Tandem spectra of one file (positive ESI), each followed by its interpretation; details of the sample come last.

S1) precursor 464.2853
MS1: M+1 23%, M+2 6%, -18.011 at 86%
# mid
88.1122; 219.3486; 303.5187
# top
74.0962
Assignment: Tentative composition C22H42NO9+. This ion alone may not settle the call. Confidence 0.86. RT = 5.2 min CE 30.
Annotated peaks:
- 74.0962 C4H12N+
- 88.1122 C5H14N+

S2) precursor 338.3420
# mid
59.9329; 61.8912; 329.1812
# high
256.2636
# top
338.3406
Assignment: Composition C22H44NO+; not identified further. A better scan would help confirm this. Confidence 0.94. The spectrum may be mixed. RT = 5.2 min CE 30.
Annotated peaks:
- 256.2636 C16H34NO+ loss of C6H10
- 338.3406 C22H44NO+ (precursor)

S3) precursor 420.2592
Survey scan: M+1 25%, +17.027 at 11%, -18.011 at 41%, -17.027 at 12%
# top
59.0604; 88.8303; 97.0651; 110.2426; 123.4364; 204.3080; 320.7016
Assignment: Tentative composition C20H38NO8+. A better scan would help confirm this. Much of the strong signal is not assigned to this ion. RT = 5.2 min CE 30.

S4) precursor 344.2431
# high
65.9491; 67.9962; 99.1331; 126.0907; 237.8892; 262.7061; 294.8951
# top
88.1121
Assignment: Tentative composition C18H34NO5+. Much of the strong signal is not assigned to this ion. The spectrum may be mixed. RT = 5.2 min CE 30.

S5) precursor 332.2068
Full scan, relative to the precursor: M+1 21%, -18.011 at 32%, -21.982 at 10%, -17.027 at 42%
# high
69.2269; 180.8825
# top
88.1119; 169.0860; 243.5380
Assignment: Composition C16H30NO6+; not identified further. A better scan would help confirm this. Confidence 0.90. RT = 5.2 min CE 30.
Annotated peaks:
- 88.1119 C5H14N+
- 169.0860 C9H13O3+ loss of C7H17NO3

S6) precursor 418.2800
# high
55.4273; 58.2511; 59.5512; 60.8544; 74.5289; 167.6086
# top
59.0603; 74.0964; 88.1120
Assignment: Tentative composition C21H40NO7+. A better scan would help confirm this. Much of the strong signal is not assigned to this ion. The spectrum may be mixed. RT = 5.2 min CE 30.

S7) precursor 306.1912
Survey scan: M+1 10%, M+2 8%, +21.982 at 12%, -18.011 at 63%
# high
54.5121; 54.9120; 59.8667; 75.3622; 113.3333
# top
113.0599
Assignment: Composition C14H28NO6+; not identified further. A better scan would help confirm this. Much of the strong signal is not assigned to this ion. RT = 5.2 min CE 30.

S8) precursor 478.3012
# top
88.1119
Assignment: By mass alone: 88.1119 C5H14N+. Ranked ion formulas (unconfirmed): C23H44NO9+ (score 0.36, explains 42%). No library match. The spectrum may be mixed. RT = 5.2 min CE 30.

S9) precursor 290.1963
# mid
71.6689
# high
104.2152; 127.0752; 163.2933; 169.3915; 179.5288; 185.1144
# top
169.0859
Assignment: Tentative composition C14H28NO5+. A better scan would help confirm this. Much of the strong signal is not assigned to this ion. The spectrum may be mixed. RT = 5.2 min CE 30.

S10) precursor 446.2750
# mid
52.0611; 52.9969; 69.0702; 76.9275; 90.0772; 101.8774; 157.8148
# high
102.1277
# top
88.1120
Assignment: By mass alone: 102.1277 C6H16N+, 88.1120 C5H14N+, 69.0702 C5H9+. Ranked ion formulas (unconfirmed): C22H40NO8+ (score 0.55, explains 43%). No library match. The spectrum may be mixed. RT = 5.2 min CE 30.

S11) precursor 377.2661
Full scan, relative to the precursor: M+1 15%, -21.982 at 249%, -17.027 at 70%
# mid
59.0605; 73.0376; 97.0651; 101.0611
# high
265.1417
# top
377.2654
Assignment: Composition C21H38NaO4+; not identified further. This ion alone may not settle the call. RT = 5.2 min CE 30.

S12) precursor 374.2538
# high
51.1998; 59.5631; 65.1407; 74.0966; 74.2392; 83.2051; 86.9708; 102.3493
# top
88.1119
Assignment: Tentative composition C19H36NO6+. A better scan would help confirm this. Much of the strong signal is not assigned to this ion. The spectrum may be mixed. RT = 5.2 min CE 30.

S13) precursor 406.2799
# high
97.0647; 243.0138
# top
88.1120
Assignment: Tentative composition C20H40NO7+. Confidence 0.67. The spectrum may be mixed. RT = 5.2 min CE 30.
Annotated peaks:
- 88.1120 C5H14N+
- 97.0647 C6H9O+

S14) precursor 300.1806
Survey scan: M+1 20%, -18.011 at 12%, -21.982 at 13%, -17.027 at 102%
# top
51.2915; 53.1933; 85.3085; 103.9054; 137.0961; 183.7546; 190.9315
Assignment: Tentative composition C15H26NO5+. A better scan would help confirm this. Much of the strong signal is not assigned to this ion. RT = 5.2 min CE 30.

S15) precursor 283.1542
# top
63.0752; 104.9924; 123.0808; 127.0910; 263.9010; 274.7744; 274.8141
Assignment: Tentative composition C15H23O5+. A better scan would help confirm this. Much of the strong signal is not assigned to this ion. The spectrum may be mixed. RT = 5.2 min CE 30.

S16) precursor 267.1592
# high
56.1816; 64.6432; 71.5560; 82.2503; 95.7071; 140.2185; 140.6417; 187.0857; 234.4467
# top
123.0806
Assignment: Composition C15H23O4+; not identified further. A better scan would help confirm this. Much of the strong signal is not assigned to this ion. The spectrum may be mixed. RT = 5.2 min CE 30.

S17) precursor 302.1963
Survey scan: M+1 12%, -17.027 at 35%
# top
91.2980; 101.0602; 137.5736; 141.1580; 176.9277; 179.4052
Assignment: Tentative composition C15H28NO5+. Much of the strong signal is not assigned to this ion. RT = 5.2 min CE 30.

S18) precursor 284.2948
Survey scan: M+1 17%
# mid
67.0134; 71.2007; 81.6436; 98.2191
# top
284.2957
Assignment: Tentative composition C18H38NO+. A better scan would help confirm this. RT = 5.2 min CE 30.

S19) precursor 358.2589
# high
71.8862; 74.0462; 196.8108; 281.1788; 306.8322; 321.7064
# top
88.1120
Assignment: Tentative composition C19H36NO5+. This ion alone may not settle the call. Much of the strong signal is not assigned to this ion. The spectrum may be mixed. RT = 5.2 min CE 30.

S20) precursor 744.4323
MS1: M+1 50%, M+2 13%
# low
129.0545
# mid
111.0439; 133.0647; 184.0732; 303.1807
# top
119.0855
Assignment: By mass alone: 119.0855 C9H11+, 111.0439 C6H7O2+. Ranked ion formulas (unconfirmed): C36H67NNaO11S+ (score 0.12, explains 96%). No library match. RT = 5.2 min CE 30.

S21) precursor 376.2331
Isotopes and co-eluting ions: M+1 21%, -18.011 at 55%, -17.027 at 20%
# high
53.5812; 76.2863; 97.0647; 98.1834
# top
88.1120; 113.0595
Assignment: Tentative composition C18H34NO7+. A better scan would help confirm this. Confidence 0.74. RT = 5.2 min CE 30.
Annotated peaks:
- 88.1120 C5H14N+
- 97.0647 C6H9O+
- 113.0595 C6H9O2+

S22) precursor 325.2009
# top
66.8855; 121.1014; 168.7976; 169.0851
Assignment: Tentative composition C18H29O5+. Confidence 0.54. The spectrum may be mixed. RT = 5.2 min CE 30.
Annotated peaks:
- 121.1014 C9H13+
- 169.0851 C9H13O3+ loss of C9H16O2
Structure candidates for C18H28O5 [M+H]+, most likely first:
- CC(C)CC1C(=O)OC2OC3(C)CCC4C(C)CCC1C24OO3, p=18%
- CCCCC1C(=O)OC2OC3(C)CCC4C(C)CCC1C24OO3, p=5%
- none of these, p=77%

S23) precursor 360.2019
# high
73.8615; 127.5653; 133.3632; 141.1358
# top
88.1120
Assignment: Tentative composition C17H30NO7+. A better scan would help confirm this. Much of the strong signal is not assigned to this ion. The spectrum may be mixed. RT = 5.2 min CE 30.

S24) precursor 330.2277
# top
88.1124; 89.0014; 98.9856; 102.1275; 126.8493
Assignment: Composition C17H32NO5+; not identified further. A better scan would help confirm this. Confidence 0.94. The spectrum may be mixed. RT = 5.2 min CE 30.
Annotated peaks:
- 88.1124 C5H14N+
- 102.1275 C6H16N+

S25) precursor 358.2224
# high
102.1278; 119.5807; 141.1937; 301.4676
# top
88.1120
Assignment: Tentative composition C18H32NO6+. A better scan would help confirm this. Confidence 0.88. The spectrum may be mixed. RT = 5.2 min CE 30.
Annotated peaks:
- 88.1120 C5H14N+
- 102.1278 C6H16N+

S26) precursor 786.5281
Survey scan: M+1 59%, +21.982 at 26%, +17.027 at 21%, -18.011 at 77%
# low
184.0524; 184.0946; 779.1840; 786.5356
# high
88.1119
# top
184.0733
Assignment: Tentative composition C42H77NO10P+. Confidence 0.65. RT = 5.2 min CE 30.
Annotated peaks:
- 88.1119 C5H14N+
- 184.0733 C5H15NO4P+
- 786.5356 C42H77NO10P+ (precursor)

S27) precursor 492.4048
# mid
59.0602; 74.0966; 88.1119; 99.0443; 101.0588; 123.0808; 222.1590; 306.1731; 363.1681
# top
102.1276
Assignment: Tentative composition C30H54NO4+. Confidence 0.80. The spectrum may be mixed. RT = 5.2 min CE 30.
Annotated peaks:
- 99.0443 C5H7O2+
- 101.0588 C5H9O2+
- 123.0808 C8H11O+

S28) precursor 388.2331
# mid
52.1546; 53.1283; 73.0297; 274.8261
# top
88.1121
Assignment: Tentative composition C19H34NO7+. A better scan would help confirm this. Confidence 0.75. The spectrum may be mixed. RT = 5.2 min CE 30.
Annotated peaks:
- 88.1121 C5H14N+

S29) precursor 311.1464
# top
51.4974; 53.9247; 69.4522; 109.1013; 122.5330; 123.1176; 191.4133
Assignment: Tentative composition C14H24NaO6+. This ion alone may not settle the call. Much of the strong signal is not assigned to this ion. The spectrum may be mixed. RT = 5.2 min CE 30.

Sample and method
Organism: Caenorhabditis elegans
Instrument: Thermo Orbitrap ID-X Tribrid
Study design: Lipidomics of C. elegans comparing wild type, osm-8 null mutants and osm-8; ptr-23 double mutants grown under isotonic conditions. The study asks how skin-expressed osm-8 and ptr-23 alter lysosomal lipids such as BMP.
Method: positive mode lipidomics, C18
Time: day 1 adult
Material: whole worms (day 1 adults)
Medium: NGM plates with OP50, 51 mM NaCl
Genotype: osm-8(dr170) mutant
Project: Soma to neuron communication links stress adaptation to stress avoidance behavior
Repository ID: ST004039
